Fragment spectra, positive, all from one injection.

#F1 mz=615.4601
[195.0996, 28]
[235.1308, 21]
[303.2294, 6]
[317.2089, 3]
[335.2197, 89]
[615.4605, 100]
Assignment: Ion formula probably C36H64NaO6+. (p = 0.74). Retention time: 11.0 min.
Peaks: 615.4605 = C36H64NaO6+ precursor; 335.2197 = C18H32NaO4+; 303.2294 = C18H32NaO2+; 235.1308 = C12H20NaO3+; 195.0996 = C9H16NaO3+

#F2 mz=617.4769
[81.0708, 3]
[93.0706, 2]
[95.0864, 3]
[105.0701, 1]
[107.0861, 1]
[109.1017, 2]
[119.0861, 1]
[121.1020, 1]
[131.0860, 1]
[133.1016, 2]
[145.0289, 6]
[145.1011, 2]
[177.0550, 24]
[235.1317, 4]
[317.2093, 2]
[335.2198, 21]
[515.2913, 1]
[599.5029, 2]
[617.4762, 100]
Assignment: Ion formula probably C36H66NaO6+. This scan alone may not settle the call. (p = 0.78). Retention time: 11.1 min.
Peaks: 617.4762 = C36H66NaO6+ precursor; 335.2198 = C18H32NaO4+; 317.2093 = C18H30NaO3+; 235.1317 = C12H20NaO3+; 177.0550 = C10H9O3+; 145.1011 = C11H13+; 145.0289 = C9H5O2+; 133.1016 = C10H13+; 131.0860 = C10H11+; 121.1020 = C9H13+; 119.0861 = C9H11+; 109.1017 = C8H13+; 107.0861 = C8H11+; 105.0701 = C8H9+; 95.0864 = C7H11+; 93.0706 = C7H9+; 81.0708 = C6H9+

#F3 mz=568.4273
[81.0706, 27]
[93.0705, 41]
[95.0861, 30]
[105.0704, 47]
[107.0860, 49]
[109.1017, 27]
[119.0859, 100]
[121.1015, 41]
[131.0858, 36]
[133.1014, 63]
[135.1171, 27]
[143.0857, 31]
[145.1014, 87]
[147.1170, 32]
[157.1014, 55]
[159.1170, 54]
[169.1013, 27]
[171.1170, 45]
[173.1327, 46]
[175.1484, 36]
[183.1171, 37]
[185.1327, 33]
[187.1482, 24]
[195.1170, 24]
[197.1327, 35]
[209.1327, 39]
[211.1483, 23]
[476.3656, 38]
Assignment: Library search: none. Tentative formulas, best first: C38H54N3O+ 0.31. By mass alone: 173.1327 C13H17+, 171.1170 C13H15+, 169.1013 C13H13+, 159.1170 C12H15+, 157.1014 C12H13+, 147.1170 C11H15+, 145.1014 C11H13+, 143.0857 C11H11+, 135.1171 C10H15+, 133.1014 C10H13+, 131.0858 C10H11+, 121.1015 C9H13+, 119.0859 C9H11+, 109.1017 C8H13+, 107.0860 C8H11+, 105.0704 C8H9+, 95.0861 C7H11+, 93.0705 C7H9+, 81.0706 C6H9+. Retention time: 11.1 min.

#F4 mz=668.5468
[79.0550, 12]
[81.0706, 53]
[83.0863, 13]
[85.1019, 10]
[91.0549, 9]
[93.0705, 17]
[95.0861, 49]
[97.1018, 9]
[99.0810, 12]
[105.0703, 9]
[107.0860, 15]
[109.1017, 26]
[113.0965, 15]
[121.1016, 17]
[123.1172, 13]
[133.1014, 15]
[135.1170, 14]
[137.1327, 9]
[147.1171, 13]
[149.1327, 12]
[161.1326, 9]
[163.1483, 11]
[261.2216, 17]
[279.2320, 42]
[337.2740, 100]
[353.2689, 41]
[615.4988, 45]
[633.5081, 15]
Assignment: Ion formula probably C39H74NO7+. Retention time: 11.1 min.
Peaks: 615.4988 = C39H67O5+ loss of 2 H2O + NH3; 353.2689 = C21H37O4+; 337.2740 = C21H37O3+; 279.2320 = C18H31O2+; 261.2216 = C18H29O+; 163.1483 = C12H19+; 161.1326 = C12H17+; 149.1327 = C11H17+; 147.1171 = C11H15+; 137.1327 = C10H17+; 135.1170 = C10H15+; 133.1014 = C10H13+; 123.1172 = C9H15+; 121.1016 = C9H13+; 113.0965 = C7H13O+; 109.1017 = C8H13+; 107.0860 = C8H11+; 105.0703 = C8H9+; 99.0810 = C6H11O+; 97.1018 = C7H13+; 95.0861 = C7H11+; 93.0705 = C7H9+; 91.0549 = C7H7+; 85.1019 = C6H13+; 83.0863 = C6H11+; 81.0706 = C6H9+; 79.0550 = C6H7+

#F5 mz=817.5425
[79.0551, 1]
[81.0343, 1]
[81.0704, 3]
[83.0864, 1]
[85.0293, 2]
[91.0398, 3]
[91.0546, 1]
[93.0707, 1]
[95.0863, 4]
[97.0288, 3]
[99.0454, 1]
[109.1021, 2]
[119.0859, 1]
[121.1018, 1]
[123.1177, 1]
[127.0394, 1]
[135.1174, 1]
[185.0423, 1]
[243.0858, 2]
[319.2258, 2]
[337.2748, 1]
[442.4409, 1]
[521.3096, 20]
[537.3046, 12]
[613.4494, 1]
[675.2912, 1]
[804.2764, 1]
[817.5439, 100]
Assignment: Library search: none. No formula scored well. By mass alone: 135.1174 C10H15+, 127.0394 C6H7O3+, 123.1177 C9H15+, 121.1018 C9H13+, 109.1021 C8H13+, 97.0288 C5H5O2+, 95.0863 C7H11+, 91.0398 C3H7O3+, 85.0293 C4H5O2+, 81.0704 C6H9+. Retention time: 11.1 min.

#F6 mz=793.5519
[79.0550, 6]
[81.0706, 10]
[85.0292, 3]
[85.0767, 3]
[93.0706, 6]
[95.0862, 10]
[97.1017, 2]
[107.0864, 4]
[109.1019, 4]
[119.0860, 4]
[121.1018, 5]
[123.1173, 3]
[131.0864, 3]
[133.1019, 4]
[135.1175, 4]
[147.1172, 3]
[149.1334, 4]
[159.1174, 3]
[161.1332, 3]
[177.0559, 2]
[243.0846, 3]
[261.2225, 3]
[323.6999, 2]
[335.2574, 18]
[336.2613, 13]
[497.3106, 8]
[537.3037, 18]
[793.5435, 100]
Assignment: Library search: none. No formula scored well. By mass alone: 161.1332 C12H17+, 159.1174 C12H15+, 149.1334 C11H17+, 147.1172 C11H15+, 135.1175 C10H15+, 133.1019 C10H13+, 131.0864 C10H11+, 123.1173 C9H15+, 121.1018 C9H13+, 119.0860 C9H11+, 109.1019 C8H13+, 107.0864 C8H11+, 97.1017 C7H13+, 95.0862 C7H11+, 93.0706 C7H9+, 85.0767 C4H9N2+, 85.0292 C4H5O2+, 81.0706 C6H9+, 79.0550 C6H7+. Retention time: 11.2 min.

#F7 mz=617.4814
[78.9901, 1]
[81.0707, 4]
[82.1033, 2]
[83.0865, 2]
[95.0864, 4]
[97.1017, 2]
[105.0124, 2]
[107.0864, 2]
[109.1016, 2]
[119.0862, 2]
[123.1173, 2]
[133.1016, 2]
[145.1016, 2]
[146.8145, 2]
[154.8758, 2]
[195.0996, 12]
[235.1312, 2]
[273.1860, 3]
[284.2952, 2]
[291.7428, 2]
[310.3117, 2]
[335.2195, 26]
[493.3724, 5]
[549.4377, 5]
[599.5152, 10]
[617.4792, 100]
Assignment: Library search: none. No formula scored well. By mass alone: 145.1016 C11H13+, 133.1016 C10H13+, 123.1173 C9H15+, 119.0862 C9H11+, 109.1016 C8H13+, 107.0864 C8H11+, 97.1017 C7H13+, 95.0864 C7H11+, 83.0865 C6H11+, 81.0707 C6H9+. Retention time: 11.2 min.

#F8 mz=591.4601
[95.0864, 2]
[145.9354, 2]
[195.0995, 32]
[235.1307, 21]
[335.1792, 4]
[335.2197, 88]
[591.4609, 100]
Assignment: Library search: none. Tentative formulas, best first: C34H64NaO6+ 0.09. Retention time: 11.3 min.

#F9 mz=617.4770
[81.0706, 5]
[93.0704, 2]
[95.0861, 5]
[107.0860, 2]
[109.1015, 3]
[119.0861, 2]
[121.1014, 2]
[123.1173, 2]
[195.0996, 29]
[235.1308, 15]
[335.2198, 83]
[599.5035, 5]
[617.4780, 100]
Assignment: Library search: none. Tentative formulas, best first: C36H66NaO6+ 0.14. By mass alone: 95.0861 C7H11+, 81.0706 C6H9+. Retention time: 11.3 min.

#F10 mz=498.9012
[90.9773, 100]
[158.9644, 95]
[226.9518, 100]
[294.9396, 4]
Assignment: Likely salt cluster ion: C7H3O10F6Na6+. (p = 0.96). Retention time: 11.3 min.

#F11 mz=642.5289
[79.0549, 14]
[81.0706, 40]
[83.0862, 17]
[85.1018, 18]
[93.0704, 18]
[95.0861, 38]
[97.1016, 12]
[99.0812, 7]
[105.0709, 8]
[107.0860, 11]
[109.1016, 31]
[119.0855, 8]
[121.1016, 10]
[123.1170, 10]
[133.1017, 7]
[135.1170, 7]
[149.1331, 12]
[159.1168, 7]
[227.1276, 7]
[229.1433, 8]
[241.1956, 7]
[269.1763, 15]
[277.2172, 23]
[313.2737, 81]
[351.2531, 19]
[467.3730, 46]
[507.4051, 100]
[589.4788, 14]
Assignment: Ion formula probably C37H72NO7+. (p = 0.77). Retention time: 11.4 min.
Peaks: 467.3730 = C28H51O5+; 351.2531 = C21H35O4+; 313.2737 = C19H37O3+; 277.2172 = C18H29O2+; 269.1763 = C15H25O4+; 241.1956 = C18H25+; 229.1433 = C12H21O4+; 227.1276 = C12H19O4+; 159.1168 = C12H15+; 149.1331 = C11H17+; 135.1170 = C10H15+; 133.1017 = C10H13+; 123.1170 = C9H15+; 121.1016 = C9H13+; 119.0855 = C9H11+; 109.1016 = C8H13+; 107.0860 = C8H11+; 105.0709 = C8H9+; 99.0812 = C6H11O+; 97.1016 = C7H13+; 95.0861 = C7H11+; 93.0704 = C7H9+; 85.1018 = C6H13+; 83.0862 = C6H11+; 81.0706 = C6H9+; 79.0549 = C6H7+

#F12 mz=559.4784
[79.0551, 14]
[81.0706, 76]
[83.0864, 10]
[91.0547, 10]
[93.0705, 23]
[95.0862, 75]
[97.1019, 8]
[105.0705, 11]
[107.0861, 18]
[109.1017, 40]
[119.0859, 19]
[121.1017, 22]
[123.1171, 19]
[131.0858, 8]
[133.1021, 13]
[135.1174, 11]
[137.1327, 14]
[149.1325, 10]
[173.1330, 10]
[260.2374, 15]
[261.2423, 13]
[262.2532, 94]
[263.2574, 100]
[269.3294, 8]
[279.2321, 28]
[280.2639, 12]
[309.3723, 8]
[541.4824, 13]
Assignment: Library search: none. No formula scored well. By mass alone: 173.1330 C13H17+, 149.1325 C11H17+, 137.1327 C10H17+, 135.1174 C10H15+, 133.1021 C10H13+, 131.0858 C10H11+, 123.1171 C9H15+, 121.1017 C9H13+, 119.0859 C9H11+, 109.1017 C8H13+, 107.0861 C8H11+, 105.0705 C8H9+, 97.1019 C7H13+, 95.0862 C7H11+, 93.0705 C7H9+, 91.0547 C7H7+, 83.0864 C6H11+, 81.0706 C6H9+, 79.0551 C6H7+. Retention time: 11.4 min.

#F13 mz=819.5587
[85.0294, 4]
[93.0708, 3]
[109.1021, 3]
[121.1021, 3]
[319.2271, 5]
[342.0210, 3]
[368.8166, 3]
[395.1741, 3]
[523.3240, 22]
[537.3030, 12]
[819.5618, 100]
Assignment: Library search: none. No formula scored well. By mass alone: 121.1021 C9H13+, 109.1021 C8H13+, 93.0708 C7H9+, 85.0294 C4H5O2+. Retention time: 11.5 min.

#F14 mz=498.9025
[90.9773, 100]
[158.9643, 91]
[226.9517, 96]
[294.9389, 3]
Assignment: Likely salt cluster ion: C7H3O10F6Na6+. (p = 0.96). Retention time: 11.6 min.

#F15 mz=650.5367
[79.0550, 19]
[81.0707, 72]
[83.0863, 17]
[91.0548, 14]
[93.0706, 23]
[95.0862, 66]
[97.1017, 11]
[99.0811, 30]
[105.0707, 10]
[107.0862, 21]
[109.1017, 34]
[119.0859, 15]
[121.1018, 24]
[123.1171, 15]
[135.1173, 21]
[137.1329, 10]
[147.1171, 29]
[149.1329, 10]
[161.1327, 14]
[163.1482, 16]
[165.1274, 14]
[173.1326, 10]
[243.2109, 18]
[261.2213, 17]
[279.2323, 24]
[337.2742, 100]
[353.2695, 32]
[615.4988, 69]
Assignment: Ion formula probably C39H72NO6+. Retention time: 11.7 min.
Peaks: 615.4988 = C39H67O5+ loss of H2O + NH3; 353.2695 = C21H37O4+; 337.2742 = C21H37O3+; 279.2323 = C18H31O2+; 261.2213 = C18H29O+; 243.2109 = C18H27+; 173.1326 = C13H17+; 165.1274 = C11H17O+; 163.1482 = C12H19+; 161.1327 = C12H17+; 149.1329 = C11H17+; 147.1171 = C11H15+; 137.1329 = C10H17+; 135.1173 = C10H15+; 123.1171 = C9H15+; 121.1018 = C9H13+; 119.0859 = C9H11+; 109.1017 = C8H13+; 107.0862 = C8H11+; 105.0707 = C8H9+; 99.0811 = C6H11O+; 97.1017 = C7H13+; 95.0862 = C7H11+; 93.0706 = C7H9+; 91.0548 = C7H7+; 83.0863 = C6H11+; 81.0707 = C6H9+; 79.0550 = C6H7+

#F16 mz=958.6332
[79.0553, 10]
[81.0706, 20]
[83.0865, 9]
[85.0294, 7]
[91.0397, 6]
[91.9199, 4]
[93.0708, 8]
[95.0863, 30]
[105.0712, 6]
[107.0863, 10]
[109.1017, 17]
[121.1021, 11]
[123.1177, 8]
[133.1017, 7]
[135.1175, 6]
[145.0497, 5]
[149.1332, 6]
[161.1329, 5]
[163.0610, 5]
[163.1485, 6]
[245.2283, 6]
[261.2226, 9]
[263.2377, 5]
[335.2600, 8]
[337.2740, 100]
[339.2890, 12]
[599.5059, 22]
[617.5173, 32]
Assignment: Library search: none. No formula scored well. By mass alone: 163.1485 C12H19+, 161.1329 C12H17+, 149.1332 C11H17+, 135.1175 C10H15+, 133.1017 C10H13+, 123.1177 C9H15+, 121.1021 C9H13+, 109.1017 C8H13+, 107.0863 C8H11+, 95.0863 C7H11+, 93.0708 C7H9+, 91.0397 C3H7O3+, 85.0294 C4H5O2+, 83.0865 C6H11+, 81.0706 C6H9+. Retention time: 11.7 min.

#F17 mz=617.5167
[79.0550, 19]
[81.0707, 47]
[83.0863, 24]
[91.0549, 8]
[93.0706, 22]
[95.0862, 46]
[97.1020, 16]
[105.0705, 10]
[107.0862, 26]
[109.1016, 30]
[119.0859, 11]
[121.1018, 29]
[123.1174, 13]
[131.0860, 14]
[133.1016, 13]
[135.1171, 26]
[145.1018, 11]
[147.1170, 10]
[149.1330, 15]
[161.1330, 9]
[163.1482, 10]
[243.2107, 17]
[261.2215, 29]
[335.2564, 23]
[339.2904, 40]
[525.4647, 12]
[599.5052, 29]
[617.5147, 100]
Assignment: Ion formula probably C39H69O5+. (p = 0.70). Retention time: 11.7 min.
Peaks: 617.5147 = C39H69O5+ precursor; 599.5052 = C39H67O4+ loss of H2O; 339.2904 = C21H39O3+; 261.2215 = C18H29O+; 243.2107 = C18H27+; 163.1482 = C12H19+; 161.1330 = C12H17+; 149.1330 = C11H17+; 147.1170 = C11H15+; 145.1018 = C11H13+; 135.1171 = C10H15+; 133.1016 = C10H13+; 131.0860 = C10H11+; 123.1174 = C9H15+; 121.1018 = C9H13+; 119.0859 = C9H11+; 109.1016 = C8H13+; 107.0862 = C8H11+; 105.0705 = C8H9+; 97.1020 = C7H13+; 95.0862 = C7H11+; 93.0706 = C7H9+; 91.0549 = C7H7+; 83.0863 = C6H11+; 81.0707 = C6H9+; 79.0550 = C6H7+

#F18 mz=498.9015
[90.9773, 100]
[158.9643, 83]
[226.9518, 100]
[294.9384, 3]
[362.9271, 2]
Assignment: Likely salt cluster ion: C7H3O10F6Na6+. (p = 0.96). Retention time: 11.7 min.

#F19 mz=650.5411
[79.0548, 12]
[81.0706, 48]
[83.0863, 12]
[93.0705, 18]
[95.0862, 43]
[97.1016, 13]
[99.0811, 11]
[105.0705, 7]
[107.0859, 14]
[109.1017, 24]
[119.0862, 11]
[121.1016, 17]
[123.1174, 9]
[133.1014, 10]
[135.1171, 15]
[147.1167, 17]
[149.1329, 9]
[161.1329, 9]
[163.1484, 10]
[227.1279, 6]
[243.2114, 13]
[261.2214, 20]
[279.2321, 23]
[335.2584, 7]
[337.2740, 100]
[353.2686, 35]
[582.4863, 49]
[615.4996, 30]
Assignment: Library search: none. No formula scored well. By mass alone: 163.1484 C12H19+, 161.1329 C12H17+, 149.1329 C11H17+, 147.1167 C11H15+, 135.1171 C10H15+, 133.1014 C10H13+, 123.1174 C9H15+, 121.1016 C9H13+, 119.0862 C9H11+, 109.1017 C8H13+, 107.0859 C8H11+, 105.0705 C8H9+, 99.0811 C6H11O+, 97.1016 C7H13+, 95.0862 C7H11+, 93.0705 C7H9+, 83.0863 C6H11+, 81.0706 C6H9+, 79.0548 C6H7+. Retention time: 11.8 min.

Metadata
Sample origin: Mus musculus
Mass spectrometer: Q Exactive
Preparation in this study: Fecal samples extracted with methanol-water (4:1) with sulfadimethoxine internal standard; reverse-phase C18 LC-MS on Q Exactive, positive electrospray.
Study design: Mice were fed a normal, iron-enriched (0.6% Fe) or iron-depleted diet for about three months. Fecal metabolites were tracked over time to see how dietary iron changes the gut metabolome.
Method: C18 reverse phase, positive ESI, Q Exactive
Extract: methanol-water (4:1)
Material: feces
Health: healthy
Dataset: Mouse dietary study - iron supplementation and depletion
Tags: Dietary study, iron, metals
